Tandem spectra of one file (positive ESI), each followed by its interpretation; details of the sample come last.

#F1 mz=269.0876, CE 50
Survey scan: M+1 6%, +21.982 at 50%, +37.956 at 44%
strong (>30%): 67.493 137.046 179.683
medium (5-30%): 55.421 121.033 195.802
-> Best ion formula, uncertain: C10H13N4O5+. Much of the strong signal is not assigned to this ion. Retention 236 s.

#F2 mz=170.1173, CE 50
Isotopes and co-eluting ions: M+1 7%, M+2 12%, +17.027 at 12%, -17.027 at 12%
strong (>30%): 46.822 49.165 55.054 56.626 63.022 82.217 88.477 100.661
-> The ion is C9H16NO2+. A better scan would help confirm this. Much of the strong signal is not assigned to this ion. Retention 244 s.

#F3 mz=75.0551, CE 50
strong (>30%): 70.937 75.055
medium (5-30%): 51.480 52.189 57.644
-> The ion is C2H7N2O+. A better scan would help confirm this. The spectrum may be mixed. Retention 244 s.

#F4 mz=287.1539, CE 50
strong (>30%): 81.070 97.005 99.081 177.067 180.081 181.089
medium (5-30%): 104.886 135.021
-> Small ions: 99.081 C6H11O+, 81.070 C6H9+. The spectrum may be mixed. Retention 237 s.

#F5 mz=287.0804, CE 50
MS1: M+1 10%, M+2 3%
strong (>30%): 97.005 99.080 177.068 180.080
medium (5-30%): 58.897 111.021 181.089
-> Best ion formula, uncertain: C9H21O6P2+. Retention 244 s.
Annotated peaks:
  177.068 C7H14O3P+
  111.021 C2H8O3P+
  99.080 C6H11O+
  97.005 CH6O3P+
Chance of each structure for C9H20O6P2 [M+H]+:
  CCC1(COP(C)(=O)OC)COP(C)(=O)OC1 0.37
  something else 0.63

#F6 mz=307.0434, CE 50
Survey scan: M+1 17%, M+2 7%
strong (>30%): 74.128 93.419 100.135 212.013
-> The ion is C10H12KN4O5+. Another ion of the same compound would help confirm this. Much of the strong signal is not assigned to this ion. Retention 240 s.

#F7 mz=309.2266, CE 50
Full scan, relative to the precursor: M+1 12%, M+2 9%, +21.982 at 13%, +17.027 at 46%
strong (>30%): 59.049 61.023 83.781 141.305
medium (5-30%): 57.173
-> The ion is C15H33O6+. A better scan would help confirm this. Much of the strong signal is not assigned to this ion. Retention 235 s.

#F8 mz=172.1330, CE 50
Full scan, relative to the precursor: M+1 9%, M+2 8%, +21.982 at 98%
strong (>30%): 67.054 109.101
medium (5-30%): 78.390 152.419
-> The ion is C9H18NO2+. Retention 242 s.
Annotated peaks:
  109.101 C8H13+ (loss of CH5NO2)
  67.054 C5H7+

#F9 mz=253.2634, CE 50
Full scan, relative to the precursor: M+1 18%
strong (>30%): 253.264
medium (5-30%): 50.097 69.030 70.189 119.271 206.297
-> Best ion formula, uncertain: C16H33N2+. A better scan would help confirm this. Retention 235 s.

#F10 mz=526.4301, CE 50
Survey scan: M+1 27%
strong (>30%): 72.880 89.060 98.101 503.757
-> Best ion formula, uncertain: C27H60NO8+. A better scan would help confirm this. Much of the strong signal is not assigned to this ion. Retention 242 s.

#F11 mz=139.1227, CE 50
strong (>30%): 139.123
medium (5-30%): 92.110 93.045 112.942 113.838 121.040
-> Best ion formula, uncertain: C8H15N2+. The spectrum may be mixed. Retention 238 s.

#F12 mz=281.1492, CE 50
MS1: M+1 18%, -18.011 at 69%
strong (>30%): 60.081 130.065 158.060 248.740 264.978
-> Best ion formula, uncertain: C14H21N2O4+. Another ion of the same compound would help confirm this. Retention 244 s.

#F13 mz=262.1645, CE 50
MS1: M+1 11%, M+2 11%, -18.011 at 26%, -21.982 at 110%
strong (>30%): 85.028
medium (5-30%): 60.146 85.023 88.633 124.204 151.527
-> The ion is C12H24NO5+. A better scan would help confirm this. Much of the strong signal is not assigned to this ion. Retention 244 s.

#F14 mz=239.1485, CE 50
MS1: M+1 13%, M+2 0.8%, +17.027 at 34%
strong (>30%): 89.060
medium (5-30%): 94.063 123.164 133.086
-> Tentatively pentaethylene glycol, OCCOCCOCCOCCOCCO (C10H22O6, [M+H]+). Retention 236 s.
Annotated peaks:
  133.086 C6H13O3+
  89.060 C4H9O2+
Chance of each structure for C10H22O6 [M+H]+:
  pentaethylene glycol, OCCOCCOCCOCCOCCO 0.52
  something else 0.48

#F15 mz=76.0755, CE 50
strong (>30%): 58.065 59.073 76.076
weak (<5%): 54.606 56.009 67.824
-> Likely formula C3H9NO ([M+H]+, ion C3H10NO+). The spectrum may be mixed. Retention 240 s.
Annotated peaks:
  76.076 precursor
  58.065 C3H8N+ (loss of H2O)
Chance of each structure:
  Trimethylamine N-oxide, C[N+](C)(C)[O-] as [M+H]+ 0.37
  Hydroxytrimethylaminium, C[N+](C)(C)O as [M]+ 0.05
  N-methylethanamine oxide, CC[NH+](C)[O-] as [M+H]+ 0.03
  something else 0.55

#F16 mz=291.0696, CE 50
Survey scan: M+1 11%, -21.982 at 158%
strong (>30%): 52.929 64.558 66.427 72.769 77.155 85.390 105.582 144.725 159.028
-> The ion is C10H12N4NaO5+. Another ion of the same compound would help confirm this. Much of the strong signal is not assigned to this ion. Retention 239 s.

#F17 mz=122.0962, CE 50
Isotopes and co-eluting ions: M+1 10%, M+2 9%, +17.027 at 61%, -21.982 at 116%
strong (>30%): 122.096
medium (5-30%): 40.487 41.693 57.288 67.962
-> Best ion formula, uncertain: C8H12N+. Another ion of the same compound would help confirm this. Retention 239 s.

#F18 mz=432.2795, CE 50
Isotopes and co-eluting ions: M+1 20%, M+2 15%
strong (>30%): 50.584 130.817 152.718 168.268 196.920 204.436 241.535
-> Best ion formula, uncertain: C18H42NO10+. A better scan would help confirm this. Much of the strong signal is not assigned to this ion. Retention 237 s.

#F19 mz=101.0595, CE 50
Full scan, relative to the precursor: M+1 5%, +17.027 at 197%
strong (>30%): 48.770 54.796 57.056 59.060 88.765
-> The ion is C5H9O2+. A better scan would help confirm this. Much of the strong signal is not assigned to this ion. Retention 238 s.

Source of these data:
Sample origin: Homo sapiens (uninfected)
Mass spectrometer: Thermo Orbitrap Exploris 240
Material: red blood cells
Treatment: vehicle (DMSO)
Health: uninfected
Time: 12 h
Sample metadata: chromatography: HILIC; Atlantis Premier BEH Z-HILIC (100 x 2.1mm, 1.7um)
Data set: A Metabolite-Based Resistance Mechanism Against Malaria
